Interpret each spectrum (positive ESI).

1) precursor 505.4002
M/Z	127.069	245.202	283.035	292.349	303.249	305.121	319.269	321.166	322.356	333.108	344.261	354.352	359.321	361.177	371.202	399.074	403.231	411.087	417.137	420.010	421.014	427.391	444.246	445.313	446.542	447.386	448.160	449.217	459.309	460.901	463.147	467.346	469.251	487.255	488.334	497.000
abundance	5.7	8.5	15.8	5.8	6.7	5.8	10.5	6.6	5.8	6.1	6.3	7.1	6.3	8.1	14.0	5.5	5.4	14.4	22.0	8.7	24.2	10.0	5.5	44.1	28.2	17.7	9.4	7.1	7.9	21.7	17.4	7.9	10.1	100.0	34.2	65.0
Ion formula probably C30H53N2O4+. This scan alone may not settle the call. Much of the strong signal is not assigned to this ion. Eluted at 17.6 min.

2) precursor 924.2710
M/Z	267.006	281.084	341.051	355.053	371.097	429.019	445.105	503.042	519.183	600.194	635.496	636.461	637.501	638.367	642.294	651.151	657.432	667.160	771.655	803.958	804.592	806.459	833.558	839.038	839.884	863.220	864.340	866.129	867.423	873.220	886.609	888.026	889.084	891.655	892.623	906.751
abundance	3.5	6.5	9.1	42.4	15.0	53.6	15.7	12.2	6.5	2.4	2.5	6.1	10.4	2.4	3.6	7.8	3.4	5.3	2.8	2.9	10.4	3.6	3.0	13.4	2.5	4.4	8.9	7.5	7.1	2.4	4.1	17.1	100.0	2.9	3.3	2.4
Reads as siloxane background ion. This scan alone may not settle the call. (p = 0.93). Eluted at 17.6 min.

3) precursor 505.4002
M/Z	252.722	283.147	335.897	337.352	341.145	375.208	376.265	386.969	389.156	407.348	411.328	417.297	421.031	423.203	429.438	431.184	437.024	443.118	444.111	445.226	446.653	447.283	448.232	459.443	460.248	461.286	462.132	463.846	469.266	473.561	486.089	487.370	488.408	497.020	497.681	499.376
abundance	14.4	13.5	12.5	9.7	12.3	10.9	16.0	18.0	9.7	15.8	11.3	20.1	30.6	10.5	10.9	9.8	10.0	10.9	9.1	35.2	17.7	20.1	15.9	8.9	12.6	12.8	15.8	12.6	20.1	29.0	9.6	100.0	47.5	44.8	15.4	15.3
Ion formula probably C30H53N2O4+. This scan alone may not settle the call. Eluted at 17.7 min.

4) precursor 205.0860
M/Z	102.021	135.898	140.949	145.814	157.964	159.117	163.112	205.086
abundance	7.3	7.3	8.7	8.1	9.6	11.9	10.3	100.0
Ion formula probably C12H13O3+. This scan alone may not settle the call. Eluted at 17.7 min.

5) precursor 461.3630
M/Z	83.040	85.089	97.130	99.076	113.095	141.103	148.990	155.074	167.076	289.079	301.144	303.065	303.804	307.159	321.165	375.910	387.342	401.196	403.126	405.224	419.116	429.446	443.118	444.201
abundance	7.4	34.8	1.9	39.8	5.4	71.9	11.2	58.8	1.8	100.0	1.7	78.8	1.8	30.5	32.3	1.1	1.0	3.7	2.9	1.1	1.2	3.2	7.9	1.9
Ion formula probably C29H49O4+. This scan alone may not settle the call. Much of the strong signal is not assigned to this ion. Eluted at 17.8 min.

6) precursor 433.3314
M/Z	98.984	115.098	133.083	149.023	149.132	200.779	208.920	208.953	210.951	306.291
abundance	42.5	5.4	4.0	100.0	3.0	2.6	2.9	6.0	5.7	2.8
Ion formula probably C27H45O4+. (p = 0.58). Eluted at 17.8 min.
Assigned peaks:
- 149.023: C8H5O3+
Candidates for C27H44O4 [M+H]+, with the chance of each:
- 2-O-decyl 1-O-nonyl benzene-1,2-dicarboxylate, CCCCCCCCCCOC(=O)c1ccccc1C(=O)OCCCCCCCCC (0.16)
- other (0.84)

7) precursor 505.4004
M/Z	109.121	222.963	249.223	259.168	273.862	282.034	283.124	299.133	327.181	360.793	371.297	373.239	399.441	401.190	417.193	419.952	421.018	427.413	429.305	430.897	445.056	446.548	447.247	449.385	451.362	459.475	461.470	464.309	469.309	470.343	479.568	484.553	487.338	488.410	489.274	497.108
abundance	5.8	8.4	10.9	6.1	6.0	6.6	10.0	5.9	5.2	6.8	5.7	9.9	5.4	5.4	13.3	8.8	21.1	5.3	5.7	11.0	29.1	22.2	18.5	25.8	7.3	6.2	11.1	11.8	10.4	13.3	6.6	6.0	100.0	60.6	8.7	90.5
Ion formula probably C30H53N2O4+. This scan alone may not settle the call. Much of the strong signal is not assigned to this ion. Eluted at 18.0 min.

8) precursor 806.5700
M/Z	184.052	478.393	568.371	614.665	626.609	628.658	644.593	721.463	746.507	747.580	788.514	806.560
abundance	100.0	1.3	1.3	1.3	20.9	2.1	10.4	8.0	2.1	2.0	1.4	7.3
Ion formula probably C46H81NO8P+. This scan alone may not settle the call. (p = 0.72). Eluted at 18.0 min.

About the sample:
Sample origin: Homo sapiens
Acquired on: LTQ Velos ETD
Clinical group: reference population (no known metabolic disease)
Method: lipidomics LC-MS/MS positive mode
Material: cerebrospinal fluid
Data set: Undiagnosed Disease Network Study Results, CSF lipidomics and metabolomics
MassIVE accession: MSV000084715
